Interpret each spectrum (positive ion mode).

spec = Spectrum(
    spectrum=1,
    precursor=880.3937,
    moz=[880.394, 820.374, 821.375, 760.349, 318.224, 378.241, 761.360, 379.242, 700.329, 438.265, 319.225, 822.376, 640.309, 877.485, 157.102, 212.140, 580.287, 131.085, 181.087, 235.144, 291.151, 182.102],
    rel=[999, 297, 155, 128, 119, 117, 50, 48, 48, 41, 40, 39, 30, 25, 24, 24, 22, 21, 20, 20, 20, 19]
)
Precursor loses C2H4O2 to 820.374, C6H12O6 to 700.329. Fragments with one fitting formula: 157.102 C12H13+, 131.085 C10H11+. Observed at 5.9 min.

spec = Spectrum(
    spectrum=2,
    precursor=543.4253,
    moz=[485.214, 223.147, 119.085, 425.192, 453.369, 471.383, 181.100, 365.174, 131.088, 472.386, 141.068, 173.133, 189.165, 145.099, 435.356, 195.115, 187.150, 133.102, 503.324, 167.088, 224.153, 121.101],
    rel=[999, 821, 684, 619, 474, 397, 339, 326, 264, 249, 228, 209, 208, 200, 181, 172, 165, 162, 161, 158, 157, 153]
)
Fragments with one fitting formula: 133.102 C10H13+, 121.101 C9H13+, 119.085 C9H11+. Observed at 5.9 min.

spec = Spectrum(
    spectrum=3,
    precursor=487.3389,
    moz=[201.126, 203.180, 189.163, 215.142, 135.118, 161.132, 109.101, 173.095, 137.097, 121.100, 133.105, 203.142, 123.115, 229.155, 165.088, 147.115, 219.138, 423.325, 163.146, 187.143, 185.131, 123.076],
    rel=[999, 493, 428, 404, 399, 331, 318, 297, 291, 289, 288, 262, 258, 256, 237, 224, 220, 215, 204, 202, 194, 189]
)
Composition C30H47O5+; not identified further. This scan alone may not settle the call. Observed at 5.9 min.

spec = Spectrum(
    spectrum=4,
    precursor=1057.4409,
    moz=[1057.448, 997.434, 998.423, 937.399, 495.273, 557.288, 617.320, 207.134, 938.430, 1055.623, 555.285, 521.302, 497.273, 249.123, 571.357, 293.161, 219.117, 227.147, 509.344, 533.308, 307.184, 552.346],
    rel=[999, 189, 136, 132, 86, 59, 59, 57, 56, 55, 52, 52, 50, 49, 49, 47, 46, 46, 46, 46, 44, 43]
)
Best ion formula, uncertain: C48H74NaO24+. This scan alone may not settle the call. Observed at 5.9 min.

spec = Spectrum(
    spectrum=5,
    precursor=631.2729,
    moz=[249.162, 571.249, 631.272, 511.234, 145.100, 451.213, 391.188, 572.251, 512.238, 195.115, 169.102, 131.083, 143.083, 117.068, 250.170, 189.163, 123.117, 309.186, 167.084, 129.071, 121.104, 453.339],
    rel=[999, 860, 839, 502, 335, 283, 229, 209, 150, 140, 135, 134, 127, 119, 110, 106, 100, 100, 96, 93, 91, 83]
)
Best ion formula, uncertain: C31H44NaO12+. (p = 0.83). Observed at 6.0 min.
Assigned peaks: 631.272 = C31H44NaO12+ precursor; 571.249 = C29H40NaO10+ (loss of C2H4O2); 511.234 = C29H35O8+; 451.213 = C18H36NaO11+; 391.188 = C23H28NaO4+; 309.186 = C21H25O2+; 145.100 = C11H13+; 129.071 = C10H9+; 123.117 = C9H15+

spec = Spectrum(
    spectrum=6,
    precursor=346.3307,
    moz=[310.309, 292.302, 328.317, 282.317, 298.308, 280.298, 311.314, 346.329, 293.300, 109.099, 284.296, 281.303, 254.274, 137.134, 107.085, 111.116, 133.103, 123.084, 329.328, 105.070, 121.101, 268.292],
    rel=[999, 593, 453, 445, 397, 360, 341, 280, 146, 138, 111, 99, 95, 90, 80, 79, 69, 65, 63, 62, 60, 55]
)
Composition C20H44NO3+; not identified further. This scan alone may not settle the call. Observed at 6.1 min.

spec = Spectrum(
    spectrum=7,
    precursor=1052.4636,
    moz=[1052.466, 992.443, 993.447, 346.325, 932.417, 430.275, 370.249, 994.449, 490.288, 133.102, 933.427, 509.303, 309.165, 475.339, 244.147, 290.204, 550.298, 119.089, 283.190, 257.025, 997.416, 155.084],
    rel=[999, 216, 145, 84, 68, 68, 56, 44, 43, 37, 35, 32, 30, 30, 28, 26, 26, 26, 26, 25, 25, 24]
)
Precursor loses C2H4O2 to 992.443. Fragments with one fitting formula: 133.102 C10H13+. Observed at 6.1 min.

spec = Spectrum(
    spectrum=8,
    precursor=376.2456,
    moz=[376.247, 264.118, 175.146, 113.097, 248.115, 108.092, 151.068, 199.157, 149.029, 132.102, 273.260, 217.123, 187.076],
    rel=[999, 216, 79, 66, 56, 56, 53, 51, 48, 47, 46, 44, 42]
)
Best ion formula, uncertain: C20H35NNaO4+. This ion alone may not settle the call. Observed at 6.1 min.

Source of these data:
Organism: Atta texana
Instrument: maXis
Setting: fungus garden layer C
Extract: dichloromethane-methanol (2:1)
Method: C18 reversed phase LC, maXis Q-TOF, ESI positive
Material: fungus garden
Project: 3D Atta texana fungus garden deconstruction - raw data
Keywords: Atta texana, Fungus-growing Atta texana
